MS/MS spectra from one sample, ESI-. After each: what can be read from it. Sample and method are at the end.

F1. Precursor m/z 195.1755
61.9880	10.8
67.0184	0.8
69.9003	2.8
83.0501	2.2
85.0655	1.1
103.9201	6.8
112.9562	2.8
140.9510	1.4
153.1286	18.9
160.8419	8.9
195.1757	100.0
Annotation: Ion formula C13H23O-; adduct and structure open.

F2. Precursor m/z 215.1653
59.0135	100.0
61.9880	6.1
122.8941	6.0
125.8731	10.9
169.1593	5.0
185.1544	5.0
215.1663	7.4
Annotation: [M-H]- of C12H24O3; probably 3-hydroxylauric acid, CCCCCCCCCC(O)CC(=O)O or a near isomer.
Structure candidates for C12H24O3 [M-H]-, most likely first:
0.77 3-hydroxylauric acid, CCCCCCCCCC(O)CC(=O)O
0.23 none of these
Assigned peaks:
59.0135 = C2H3O2-
169.1593 = C11H21O-
185.1544 = C11H21O2-
215.1663 = C12H23O3- precursor

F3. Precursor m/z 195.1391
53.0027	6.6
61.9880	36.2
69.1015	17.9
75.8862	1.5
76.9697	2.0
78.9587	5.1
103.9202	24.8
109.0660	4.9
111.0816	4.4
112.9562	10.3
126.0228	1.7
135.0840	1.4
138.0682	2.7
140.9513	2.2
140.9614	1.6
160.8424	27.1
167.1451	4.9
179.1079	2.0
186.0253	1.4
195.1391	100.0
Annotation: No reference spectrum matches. Formula: undetermined. Precursor loses CO to 167.1451.

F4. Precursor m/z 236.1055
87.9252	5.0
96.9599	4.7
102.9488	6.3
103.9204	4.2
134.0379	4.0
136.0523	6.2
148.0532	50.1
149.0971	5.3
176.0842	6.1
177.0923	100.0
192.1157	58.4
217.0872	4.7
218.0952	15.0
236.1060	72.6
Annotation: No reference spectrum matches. Ranked ion formulas (unconfirmed): C9H19NO4P- (score 0.19, explains 69%). Precursor loses H2O to 218.0952, CO2 to 192.1157.

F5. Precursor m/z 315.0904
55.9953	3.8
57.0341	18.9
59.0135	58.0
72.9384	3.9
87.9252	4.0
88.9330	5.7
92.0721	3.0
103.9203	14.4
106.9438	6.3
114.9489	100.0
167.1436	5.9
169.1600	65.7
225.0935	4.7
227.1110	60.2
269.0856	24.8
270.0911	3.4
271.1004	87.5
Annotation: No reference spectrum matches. Formula: undetermined. Precursor loses CO2 to 271.1004, CH2O2 to 269.0856.

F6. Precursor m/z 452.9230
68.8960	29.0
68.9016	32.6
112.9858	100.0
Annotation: Likely inorganic or metal-containing ion.

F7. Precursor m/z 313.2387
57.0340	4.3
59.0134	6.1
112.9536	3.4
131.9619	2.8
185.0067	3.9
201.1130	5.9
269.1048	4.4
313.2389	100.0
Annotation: Likely formula C18H34O4 ([M-H]-, ion C18H33O4-). Class: Fatty Acyls.
Assigned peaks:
57.0340 = C3H5O-
59.0134 = C2H3O2-
201.1130 = C10H17O4-
313.2389 = C18H33O4- precursor

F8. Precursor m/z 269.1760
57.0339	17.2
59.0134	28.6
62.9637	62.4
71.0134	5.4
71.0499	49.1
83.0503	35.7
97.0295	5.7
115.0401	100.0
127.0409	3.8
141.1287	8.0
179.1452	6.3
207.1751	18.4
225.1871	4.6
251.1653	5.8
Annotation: Tentatively the lipid FA 15:2;O2 (C15H26O4, [M-H]-).
Assigned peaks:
57.0339 = C3H5O-
59.0134 = C2H3O2-
71.0134 = C3H3O2-
71.0499 = C4H7O-
83.0503 = C5H7O-
97.0295 = C5H5O2-
115.0401 = C5H7O3-
141.1287 = C9H17O-
207.1751 = C14H23O-
251.1653 = C15H23O3-

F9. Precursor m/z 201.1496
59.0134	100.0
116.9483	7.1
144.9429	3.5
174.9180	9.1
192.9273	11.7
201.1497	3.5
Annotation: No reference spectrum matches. Ranked ion formulas (unconfirmed): C11H21O3- (score 0.61, explains 41%). Top candidate: [M-H]- of C11H22O3.

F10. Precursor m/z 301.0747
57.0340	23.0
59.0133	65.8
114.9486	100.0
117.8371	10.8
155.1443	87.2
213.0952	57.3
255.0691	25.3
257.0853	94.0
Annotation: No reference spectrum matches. Formula: undetermined. Precursor loses CO2 to 257.0853, CH2O2 to 255.0691.

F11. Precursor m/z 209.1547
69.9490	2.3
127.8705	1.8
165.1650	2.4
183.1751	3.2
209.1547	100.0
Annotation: Likely formula C13H22O2 ([M-H]-, ion C13H21O2-).

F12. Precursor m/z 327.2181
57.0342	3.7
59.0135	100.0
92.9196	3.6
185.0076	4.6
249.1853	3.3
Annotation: Best ion formula, uncertain: C18H31O5-.
Assigned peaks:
59.0135 = C2H3O2-

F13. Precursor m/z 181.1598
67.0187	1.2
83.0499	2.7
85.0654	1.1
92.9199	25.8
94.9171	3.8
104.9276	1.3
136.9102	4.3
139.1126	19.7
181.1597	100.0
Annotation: Likely formula C12H22O ([M-H]-, ion C12H21O-).

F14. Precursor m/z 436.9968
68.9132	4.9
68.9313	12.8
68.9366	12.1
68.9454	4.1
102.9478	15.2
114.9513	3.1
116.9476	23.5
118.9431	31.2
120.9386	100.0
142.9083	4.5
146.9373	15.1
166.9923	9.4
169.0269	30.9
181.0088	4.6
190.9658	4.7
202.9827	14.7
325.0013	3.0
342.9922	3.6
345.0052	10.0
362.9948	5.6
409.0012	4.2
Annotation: Likely inorganic or metal-containing ion.

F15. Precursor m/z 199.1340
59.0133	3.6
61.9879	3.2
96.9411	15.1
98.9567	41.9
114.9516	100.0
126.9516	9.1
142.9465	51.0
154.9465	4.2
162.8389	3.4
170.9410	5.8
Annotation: Best ion formula, uncertain: C11H19O3-. Much of the strong signal is not assigned to this ion.

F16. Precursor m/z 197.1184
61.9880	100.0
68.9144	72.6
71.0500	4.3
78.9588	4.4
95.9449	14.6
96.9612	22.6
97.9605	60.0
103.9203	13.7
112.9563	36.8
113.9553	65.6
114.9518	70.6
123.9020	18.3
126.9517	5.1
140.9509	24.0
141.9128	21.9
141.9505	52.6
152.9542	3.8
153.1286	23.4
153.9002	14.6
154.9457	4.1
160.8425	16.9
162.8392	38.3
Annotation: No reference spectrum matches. Formula: undetermined. Precursor loses CO2 to 153.1286.
